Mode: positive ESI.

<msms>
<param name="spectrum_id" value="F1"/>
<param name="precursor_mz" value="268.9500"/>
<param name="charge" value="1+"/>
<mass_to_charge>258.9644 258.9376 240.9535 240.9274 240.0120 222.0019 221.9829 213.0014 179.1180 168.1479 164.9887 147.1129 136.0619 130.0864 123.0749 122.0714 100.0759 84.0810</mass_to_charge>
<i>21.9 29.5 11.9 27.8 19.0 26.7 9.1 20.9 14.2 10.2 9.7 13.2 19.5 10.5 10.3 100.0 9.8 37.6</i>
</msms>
Unknown. Retention time: 0.2 min.

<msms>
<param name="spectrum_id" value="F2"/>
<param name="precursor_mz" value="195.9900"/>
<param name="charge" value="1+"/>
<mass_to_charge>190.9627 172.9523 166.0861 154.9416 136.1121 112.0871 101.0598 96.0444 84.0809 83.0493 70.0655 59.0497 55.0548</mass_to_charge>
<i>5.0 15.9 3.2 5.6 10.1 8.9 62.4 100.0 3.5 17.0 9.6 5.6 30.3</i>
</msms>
Unassigned. Retention time: 0.2 min.

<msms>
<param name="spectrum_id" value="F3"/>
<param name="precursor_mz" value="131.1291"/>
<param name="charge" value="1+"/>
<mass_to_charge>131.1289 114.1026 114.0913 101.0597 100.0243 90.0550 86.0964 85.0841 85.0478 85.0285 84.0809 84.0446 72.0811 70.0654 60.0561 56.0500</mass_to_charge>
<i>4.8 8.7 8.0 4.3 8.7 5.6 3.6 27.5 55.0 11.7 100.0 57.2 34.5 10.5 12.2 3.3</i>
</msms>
The ion is C5H15N4+. Retention time: 0.2 min.

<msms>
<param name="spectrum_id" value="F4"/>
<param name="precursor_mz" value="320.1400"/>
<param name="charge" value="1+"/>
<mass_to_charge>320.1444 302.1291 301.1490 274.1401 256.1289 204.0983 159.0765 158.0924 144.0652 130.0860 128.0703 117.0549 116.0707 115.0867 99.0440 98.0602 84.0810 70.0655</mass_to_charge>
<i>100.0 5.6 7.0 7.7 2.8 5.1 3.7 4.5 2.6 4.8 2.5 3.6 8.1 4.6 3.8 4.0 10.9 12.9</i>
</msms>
Neutral losses: H2O to 302.1291. By mass alone: 159.0765 C6H11N2O3+, 158.0924 C6H12N3O2+, 117.0549 C5H9O3+, 116.0707 C5H10NO2+, 115.0867 C5H11N2O+, 98.0602 C5H8NO+, 84.0810 C5H10N+, 70.0655 C4H8N+. Candidate ion formulas, none certain: C16H19FN3O3+ 0.44. Retention time: 0.3 min.

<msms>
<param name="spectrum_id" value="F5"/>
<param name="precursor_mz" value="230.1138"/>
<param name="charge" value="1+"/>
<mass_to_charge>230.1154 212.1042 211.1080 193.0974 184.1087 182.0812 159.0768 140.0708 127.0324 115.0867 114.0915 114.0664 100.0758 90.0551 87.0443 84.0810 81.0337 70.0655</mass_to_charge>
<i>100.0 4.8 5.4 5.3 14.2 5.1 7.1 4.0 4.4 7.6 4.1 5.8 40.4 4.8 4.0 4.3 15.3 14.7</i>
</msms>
Neutral losses: H2O to 212.1042, CH2O2 to 184.1087. Candidate ion formulas, none certain: C9H16N3O4+ 0.89. If right, neutral C9H15N3O4, [M+H]+. Assuming C9H16N3O4+: assigned ions: 212.1042 C9H14N3O3+, 184.1087 C8H14N3O2+, 159.0768 C6H11N2O3+, 140.0708 C7H10NO2+, 115.0867 C5H11N2O+, 114.0915 C6H12NO+, 114.0664 C4H8N3O+, 100.0758 C5H10NO+, 90.0551 C3H8NO2+, 87.0443 C4H7O2+, 84.0810 C5H10N+, 81.0337 C5H5O+, 70.0655 C4H8N+. Retention time: 0.4 min.

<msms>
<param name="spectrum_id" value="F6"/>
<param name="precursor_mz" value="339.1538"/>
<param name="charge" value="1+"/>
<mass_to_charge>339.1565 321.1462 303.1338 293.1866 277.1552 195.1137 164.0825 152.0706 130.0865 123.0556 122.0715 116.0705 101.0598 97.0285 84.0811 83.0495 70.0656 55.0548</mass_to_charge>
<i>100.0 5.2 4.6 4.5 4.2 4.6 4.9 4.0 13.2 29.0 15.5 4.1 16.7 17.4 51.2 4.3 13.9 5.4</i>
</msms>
Candidate ion formulas, none certain: C16H23N2O6+ 0.64. If right, neutral C16H22N2O6, [M+H]+. Assuming C16H23N2O6+: fragments: 321.1462 C16H21N2O5+, 303.1338 C16H19N2O4+, 277.1552 C15H21N2O3+, 195.1137 C10H15N2O2+, 152.0706 C8H10NO2+, 130.0865 C6H12NO2+, 123.0556 C6H7N2O+, 116.0705 C5H10NO2+, 101.0598 C5H9O2+, 97.0285 C5H5O2+, 84.0811 C5H10N+, 83.0495 C5H7O+, 70.0656 C4H8N+, 55.0548 C4H7+. Retention time: 0.4 min.

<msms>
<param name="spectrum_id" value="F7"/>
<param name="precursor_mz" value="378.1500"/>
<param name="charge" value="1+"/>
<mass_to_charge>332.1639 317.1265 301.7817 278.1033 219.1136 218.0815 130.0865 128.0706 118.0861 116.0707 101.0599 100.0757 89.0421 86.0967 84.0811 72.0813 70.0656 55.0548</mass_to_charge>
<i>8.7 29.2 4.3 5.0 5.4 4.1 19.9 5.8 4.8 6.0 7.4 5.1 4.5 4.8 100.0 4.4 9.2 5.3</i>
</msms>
By mass alone: 130.0865 C6H12NO2+, 116.0707 C5H10NO2+, 101.0599 C5H9O2+, 84.0811 C5H10N+, 70.0656 C4H8N+, 55.0548 C4H7+. Retention time: 0.5 min.

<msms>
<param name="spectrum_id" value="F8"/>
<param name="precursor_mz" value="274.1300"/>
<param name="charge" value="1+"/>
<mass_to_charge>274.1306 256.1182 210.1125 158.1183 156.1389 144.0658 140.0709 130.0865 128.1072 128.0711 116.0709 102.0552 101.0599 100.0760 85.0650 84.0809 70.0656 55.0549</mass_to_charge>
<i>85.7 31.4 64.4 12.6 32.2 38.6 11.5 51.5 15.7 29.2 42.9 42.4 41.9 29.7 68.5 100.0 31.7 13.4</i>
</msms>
By mass alone: 158.1183 C8H16NO2+, 156.1389 C9H18NO+, 144.0658 C6H10NO3+, 140.0709 C7H10NO2+, 130.0865 C6H12NO2+, 128.1072 C7H14NO+, 128.0711 C6H10NO2+, 116.0709 C5H10NO2+, 102.0552 C4H8NO2+, 101.0599 C5H9O2+, 100.0760 C5H10NO+, 85.0650 C5H9O+, 84.0809 C5H10N+, 70.0656 C4H8N+, 55.0549 C4H7+. Retention time: 0.5 min.

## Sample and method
Organism or sample type: Rattus norvegicus
Mass spectrometer: Q Exactive
Preparation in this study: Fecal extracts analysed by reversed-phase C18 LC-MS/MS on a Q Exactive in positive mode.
This injection: treatment: control diet; material: feces
Title: ONR Primary - Rat - fecal
